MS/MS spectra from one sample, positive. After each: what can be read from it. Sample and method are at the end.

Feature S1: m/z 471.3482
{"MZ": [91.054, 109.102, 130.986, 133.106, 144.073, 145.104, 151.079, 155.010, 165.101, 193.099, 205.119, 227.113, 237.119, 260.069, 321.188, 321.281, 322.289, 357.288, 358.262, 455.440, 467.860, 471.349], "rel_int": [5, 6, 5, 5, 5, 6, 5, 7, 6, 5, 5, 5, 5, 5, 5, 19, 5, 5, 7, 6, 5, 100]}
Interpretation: Ion formula probably C30H47O4+. This scan alone may not settle the call. Observed at 648 s.

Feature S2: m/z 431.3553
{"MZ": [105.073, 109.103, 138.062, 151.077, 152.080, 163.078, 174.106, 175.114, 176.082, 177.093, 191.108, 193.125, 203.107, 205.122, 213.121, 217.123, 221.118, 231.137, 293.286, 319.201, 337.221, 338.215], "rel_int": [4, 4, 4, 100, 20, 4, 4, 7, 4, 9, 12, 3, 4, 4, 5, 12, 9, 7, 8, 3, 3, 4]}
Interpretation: Ion formula probably C28H47O3+. Estimated probability 0.79. Observed at 653 s.
Peaks:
- 293.286 = C20H37O+
- 231.137 = C15H19O2+
- 221.118 = C13H17O3+
- 217.123 = C14H17O2+
- 205.122 = C13H17O2+
- 203.107 = C13H15O2+
- 191.108 = C12H15O2+
- 175.114 = C12H15O+
- 151.077 = C9H11O2+
Ranked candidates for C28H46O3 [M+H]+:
- Cc1c(O)cc2c(c1C)OC(C)(C(=O)CCC(C)CCCC(C)CCCC(C)C)CC2 (in silico) 8%
- Cc1c(O)cc2c(c1C)OC(C)(CCCC(C)CCCC(C)CCCC(C)C)CC2=O 5%
- Cc1cc(O)c(C=O)c2c1OC(C)(CCCC(C)CCCC(C)CCCC(C)C)CC2 4%
- Cc1c(O)cc2c(c1C)OC(C)(CCCC(C)CCCC(C)CCCC(C)C=O)CC2 (in silico) 3%
- not listed 80%

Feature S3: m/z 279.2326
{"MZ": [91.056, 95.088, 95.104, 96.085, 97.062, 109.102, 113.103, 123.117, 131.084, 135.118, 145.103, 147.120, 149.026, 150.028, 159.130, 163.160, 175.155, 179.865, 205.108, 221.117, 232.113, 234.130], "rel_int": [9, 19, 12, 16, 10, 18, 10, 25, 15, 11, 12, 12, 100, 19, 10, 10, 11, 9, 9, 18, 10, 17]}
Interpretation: Ion formula C18H31O2+; adduct and structure open. This scan alone may not settle the call. Some main peaks are unassigned, so the spectrum may be mixed. Observed at 669 s.

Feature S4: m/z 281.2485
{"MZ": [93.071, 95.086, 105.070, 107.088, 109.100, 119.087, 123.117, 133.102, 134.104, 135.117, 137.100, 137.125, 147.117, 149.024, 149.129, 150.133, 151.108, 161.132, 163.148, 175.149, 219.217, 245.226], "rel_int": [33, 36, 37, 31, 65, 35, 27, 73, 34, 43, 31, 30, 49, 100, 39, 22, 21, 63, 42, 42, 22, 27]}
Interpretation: Ion formula C18H33O2+; adduct and structure open. Some main peaks are unassigned, so the spectrum may be mixed. Observed at 709 s.

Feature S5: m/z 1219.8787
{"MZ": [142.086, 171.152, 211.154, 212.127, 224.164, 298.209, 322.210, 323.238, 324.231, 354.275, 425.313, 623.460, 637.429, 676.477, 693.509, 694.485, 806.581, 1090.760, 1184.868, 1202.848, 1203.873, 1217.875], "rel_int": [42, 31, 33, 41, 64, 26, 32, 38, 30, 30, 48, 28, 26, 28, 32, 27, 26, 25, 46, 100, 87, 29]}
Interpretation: C62H115N12O12+; most likely C62H111N11O12 as [M+NH4]+. No structure assigned. Estimated probability 0.76. Observed at 717 s.
Peaks:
- 1202.848 = C62H112N11O12+ (NH3 lost)
- 142.086 = C7H12NO2+
Ranked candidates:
- Isocyclosporin A, CC=CCC(C)C1OC(=O)C(C(C)C)N(C)C(=O)C(CC(C)C)N(C)C(=O)C(CC(C)C)N(C)C(=O)C(C)NC(=O)C(C)NC(=O)C(CC(C)C)N(C)C(=O)C(C(C)C)NC(=O)C(CC(C)C)N(C)C(=O)CN(C)C(=O)C(CC)NC(=O)C1NC as [M+NH4]+ 15%
- CCNCCC(C)C(O)C1C(=O)NC(CC)C(=O)N(C)CC(=O)N(C)C(CC(C)C)C(=O)NC(C(C)C)C(=O)N(C)C(CC(C)C)C(=O)NC(C)C(=O)NC(C)C(=O)N(C)C(CC(C)C)C(=O)N(C)C(CC(C)C)C(=O)N(C)C(C(C)C)C(=O)N1C as [M+H]+ 4%
- not listed 81%

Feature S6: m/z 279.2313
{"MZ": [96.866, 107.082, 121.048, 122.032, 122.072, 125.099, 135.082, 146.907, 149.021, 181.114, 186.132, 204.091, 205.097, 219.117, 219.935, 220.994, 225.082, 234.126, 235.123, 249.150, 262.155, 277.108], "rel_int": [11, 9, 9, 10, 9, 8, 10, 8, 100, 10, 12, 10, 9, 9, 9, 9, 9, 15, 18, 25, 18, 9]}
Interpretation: Ion formula probably C18H31O2+. This scan alone may not settle the call. Some main peaks are unassigned, so the spectrum may be mixed. Observed at 720 s.

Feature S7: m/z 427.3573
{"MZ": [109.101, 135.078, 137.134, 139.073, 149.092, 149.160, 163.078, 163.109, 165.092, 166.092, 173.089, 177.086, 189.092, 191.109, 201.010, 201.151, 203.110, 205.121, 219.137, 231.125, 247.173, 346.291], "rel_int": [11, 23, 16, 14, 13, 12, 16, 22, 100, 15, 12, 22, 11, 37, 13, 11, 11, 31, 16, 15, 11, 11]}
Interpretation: Ion formula probably C29H47O2+. Some main peaks are unassigned, so the spectrum may be mixed. Observed at 724 s.

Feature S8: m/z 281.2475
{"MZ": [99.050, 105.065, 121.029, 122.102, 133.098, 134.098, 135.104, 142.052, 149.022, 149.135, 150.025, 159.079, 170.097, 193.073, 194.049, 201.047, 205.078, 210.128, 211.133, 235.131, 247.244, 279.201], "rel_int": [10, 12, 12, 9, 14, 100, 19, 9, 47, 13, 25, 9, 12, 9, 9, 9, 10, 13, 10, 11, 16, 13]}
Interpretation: Ion formula probably C18H33O2+. This scan alone may not settle the call. Some main peaks are unassigned, so the spectrum may be mixed. Observed at 731 s.

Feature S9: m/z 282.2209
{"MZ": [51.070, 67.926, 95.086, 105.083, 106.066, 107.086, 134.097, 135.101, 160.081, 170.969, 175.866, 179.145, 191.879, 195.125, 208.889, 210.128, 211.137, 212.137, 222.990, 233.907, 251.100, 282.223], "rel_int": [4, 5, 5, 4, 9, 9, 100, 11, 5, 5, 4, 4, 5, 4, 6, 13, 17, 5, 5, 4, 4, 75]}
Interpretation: [M+H]+ of C20H27N, probably DBDPA, CC(C)(C)c1ccc(Nc2ccc(C(C)(C)C)cc2)cc1. Likely class: Benzene and substituted derivatives. Estimated probability 0.78. Observed at 733 s.
Peaks:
- 282.223 = C20H28N+ precursor
- 210.128 = C15H16N+ (C5H12 lost)
- 134.097 = C9H12N+
- 107.086 = C8H11+
- 106.066 = C7H8N+
- 95.086 = C7H11+
Ranked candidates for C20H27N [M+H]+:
- DBDPA, CC(C)(C)c1ccc(Nc2ccc(C(C)(C)C)cc2)cc1 78%
- not listed 22%

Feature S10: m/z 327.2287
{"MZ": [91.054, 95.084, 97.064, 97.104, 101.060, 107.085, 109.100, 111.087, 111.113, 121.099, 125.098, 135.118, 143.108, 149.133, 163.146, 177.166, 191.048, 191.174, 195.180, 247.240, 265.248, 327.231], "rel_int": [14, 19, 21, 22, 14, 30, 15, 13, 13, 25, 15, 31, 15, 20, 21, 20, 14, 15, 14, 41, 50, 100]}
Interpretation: Ion formula probably C20H32NaO2+. This scan alone may not settle the call. Some main peaks are unassigned, so the spectrum may be mixed. Observed at 745 s.

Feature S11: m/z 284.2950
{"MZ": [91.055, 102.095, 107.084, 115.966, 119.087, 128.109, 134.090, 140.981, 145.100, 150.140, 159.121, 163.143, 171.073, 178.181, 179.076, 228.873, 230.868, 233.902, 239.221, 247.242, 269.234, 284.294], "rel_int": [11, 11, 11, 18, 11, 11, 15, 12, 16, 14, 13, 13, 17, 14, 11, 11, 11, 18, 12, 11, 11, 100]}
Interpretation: Ion formula probably C18H38NO+. Some main peaks are unassigned, so the spectrum may be mixed. Observed at 752 s.

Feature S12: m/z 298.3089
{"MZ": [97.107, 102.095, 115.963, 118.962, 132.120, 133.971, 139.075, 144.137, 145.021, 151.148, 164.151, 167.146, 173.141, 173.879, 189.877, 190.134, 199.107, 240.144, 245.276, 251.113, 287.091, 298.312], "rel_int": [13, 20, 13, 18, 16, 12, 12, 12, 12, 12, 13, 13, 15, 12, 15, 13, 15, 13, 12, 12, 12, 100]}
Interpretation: Ion formula probably C19H40NO+. This scan alone may not settle the call. Some main peaks are unassigned, so the spectrum may be mixed. Observed at 771 s.

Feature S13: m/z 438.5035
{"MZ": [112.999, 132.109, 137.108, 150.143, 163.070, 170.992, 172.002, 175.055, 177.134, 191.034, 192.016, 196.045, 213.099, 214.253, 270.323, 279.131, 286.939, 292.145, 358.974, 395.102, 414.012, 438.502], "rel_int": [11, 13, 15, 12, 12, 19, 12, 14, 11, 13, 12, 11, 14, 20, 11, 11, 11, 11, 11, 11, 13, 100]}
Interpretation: Ion formula probably C30H64N+. This scan alone may not settle the call. Some main peaks are unassigned, so the spectrum may be mixed. Observed at 799 s.

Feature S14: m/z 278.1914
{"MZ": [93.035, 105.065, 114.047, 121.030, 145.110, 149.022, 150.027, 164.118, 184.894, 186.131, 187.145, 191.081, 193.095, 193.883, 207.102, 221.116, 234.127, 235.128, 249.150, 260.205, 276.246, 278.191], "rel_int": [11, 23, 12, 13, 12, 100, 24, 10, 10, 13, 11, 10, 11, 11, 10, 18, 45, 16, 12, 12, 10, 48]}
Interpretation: Ion formula C20H24N+; adduct and structure open. This scan alone may not settle the call. Some main peaks are unassigned, so the spectrum may be mixed. Observed at 799 s.

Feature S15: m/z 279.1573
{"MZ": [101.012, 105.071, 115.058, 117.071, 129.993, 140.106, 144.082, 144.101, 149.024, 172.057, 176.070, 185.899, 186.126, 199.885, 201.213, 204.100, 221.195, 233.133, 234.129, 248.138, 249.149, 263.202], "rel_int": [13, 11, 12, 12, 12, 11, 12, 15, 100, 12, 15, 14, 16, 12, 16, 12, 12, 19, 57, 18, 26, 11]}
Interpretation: Ion formula C16H23O4+; adduct and structure open. This scan alone may not settle the call. Some main peaks are unassigned, so the spectrum may be mixed. Observed at 807 s.

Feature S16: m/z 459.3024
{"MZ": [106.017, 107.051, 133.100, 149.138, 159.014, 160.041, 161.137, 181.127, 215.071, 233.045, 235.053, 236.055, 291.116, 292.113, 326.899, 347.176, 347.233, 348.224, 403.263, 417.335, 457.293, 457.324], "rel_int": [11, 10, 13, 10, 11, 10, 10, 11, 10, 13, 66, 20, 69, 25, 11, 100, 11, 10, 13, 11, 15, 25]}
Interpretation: Tentatively Bialamicol, C=CCc1cc(-c2cc(CC=C)c(O)c(CN(CC)CC)c2)cc(CN(CC)CC)c1O (C28H40N2O2, [M+Na]+). This scan alone may not settle the call. Estimated probability 0.50. Observed at 812 s.
Peaks:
- 347.176 = C20H24N2NaO2+
- 160.041 = C9H6NO2+
- 107.051 = C7H7O+
Ranked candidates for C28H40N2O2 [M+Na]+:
- Bialamicol, C=CCc1cc(-c2cc(CC=C)c(O)c(CN(CC)CC)c2)cc(CN(CC)CC)c1O 50%
- not listed 50%

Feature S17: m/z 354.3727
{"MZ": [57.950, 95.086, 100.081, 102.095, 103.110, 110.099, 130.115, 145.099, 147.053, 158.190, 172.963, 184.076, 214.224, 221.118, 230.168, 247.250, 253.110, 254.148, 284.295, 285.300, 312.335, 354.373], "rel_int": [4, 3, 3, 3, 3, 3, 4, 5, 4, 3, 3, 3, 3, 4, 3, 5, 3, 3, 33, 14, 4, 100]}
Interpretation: [M+H]+ of C23H47NO; a weak lead is N-undecyldodecanamide, CCCCCCCCCCCNC(=O)CCCCCCCCCCC or something close to it. Estimated probability 0.50. Observed at 829 s.
Peaks:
- 354.373 = C23H48NO+ precursor
- 284.295 = C18H38NO+ (C5H10 lost)
- 158.190 = C10H24N+
- 103.110 = C6H15O+
- 95.086 = C7H11+
Ranked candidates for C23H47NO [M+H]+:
- amylamine-C18:0, CCCCCCCCCCCCCCCCCC(=O)NCCCCC 8%
- N-(3-methylbutyl)octadecanamide, CCCCCCCCCCCCCCCCCC(=O)NCCC(C)C 6%
- N-undecyldodecanamide, CCCCCCCCCCCNC(=O)CCCCCCCCCCC 4%
- not listed 82%

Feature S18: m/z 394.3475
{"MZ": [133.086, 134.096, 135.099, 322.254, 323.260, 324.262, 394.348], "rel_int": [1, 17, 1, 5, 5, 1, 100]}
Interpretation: [M+H]+ of C28H43N, probably DODPA, CC(C)(C)CC(C)(C)c1ccc(Nc2ccc(C(C)(C)CC(C)(C)C)cc2)cc1. Likely class: Benzene and substituted derivatives. Estimated probability 0.71. Observed at 845 s.
Peaks:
- 394.348 = C28H44N+ precursor
- 322.254 = C23H32N+ (piece *C(C)(C)c1ccc(Nc2ccc(C(C)(C)CC(C)(C)C)cc2)cc1)
- 134.096 = C9H12N+
Ranked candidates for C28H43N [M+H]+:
- DODPA, CC(C)(C)CC(C)(C)c1ccc(Nc2ccc(C(C)(C)CC(C)(C)C)cc2)cc1 71%
- CCCCCC(C)(C)c1ccc(Nc2ccc(C(C)(C)CCCCC)cc2)cc1 12%
- CCC(C)(C)C(C)(C)c1ccc(Nc2ccc(C(C)(C)C(C)(C)CC)cc2)cc1 4%
- not listed 13%

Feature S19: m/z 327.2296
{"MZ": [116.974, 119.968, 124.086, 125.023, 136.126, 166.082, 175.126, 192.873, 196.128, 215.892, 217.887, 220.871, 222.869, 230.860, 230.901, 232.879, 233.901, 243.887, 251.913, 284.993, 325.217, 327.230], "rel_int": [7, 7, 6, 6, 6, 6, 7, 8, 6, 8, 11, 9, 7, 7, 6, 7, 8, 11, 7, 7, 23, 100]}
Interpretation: Ion formula probably C22H31O2+. This scan alone may not settle the call. Observed at 850 s.

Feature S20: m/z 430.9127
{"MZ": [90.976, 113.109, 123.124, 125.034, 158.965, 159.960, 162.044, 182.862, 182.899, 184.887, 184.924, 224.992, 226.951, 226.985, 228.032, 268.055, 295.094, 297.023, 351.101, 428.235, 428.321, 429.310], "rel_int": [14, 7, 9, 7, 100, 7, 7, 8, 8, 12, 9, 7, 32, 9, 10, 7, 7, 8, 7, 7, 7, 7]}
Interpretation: Likely inorganic or metal-containing ion. This scan alone may not settle the call. Estimated probability 0.73. Observed at 971 s.

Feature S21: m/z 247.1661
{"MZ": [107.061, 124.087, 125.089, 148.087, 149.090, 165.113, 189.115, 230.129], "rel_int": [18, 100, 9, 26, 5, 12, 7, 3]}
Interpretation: Ion formula probably C12H19N6+. Estimated probability 0.74. Observed at 973 s.
Peaks:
- 189.115 = C10H13N4+ (C2H6N2 lost)
- 165.113 = C8H13N4+ (C4H6N2 lost)
- 148.087 = C8H10N3+ (C4H9N3 lost)
- 124.087 = C6H10N3+
- 107.061 = C6H7N2+

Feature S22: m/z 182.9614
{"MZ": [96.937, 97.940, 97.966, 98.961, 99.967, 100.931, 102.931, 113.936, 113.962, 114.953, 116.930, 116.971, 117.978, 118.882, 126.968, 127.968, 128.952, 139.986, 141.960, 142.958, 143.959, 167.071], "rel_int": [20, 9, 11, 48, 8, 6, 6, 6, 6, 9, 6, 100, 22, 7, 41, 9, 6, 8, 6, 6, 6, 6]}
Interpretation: Likely inorganic or metal-containing ion. Estimated probability 0.80. Observed at 977 s.

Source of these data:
The study covers: Homo sapiens, Rattus norvegicus
Mass spectrometer: maXis
Preparation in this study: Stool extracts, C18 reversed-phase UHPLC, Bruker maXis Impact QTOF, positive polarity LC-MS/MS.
Material: stool
Method: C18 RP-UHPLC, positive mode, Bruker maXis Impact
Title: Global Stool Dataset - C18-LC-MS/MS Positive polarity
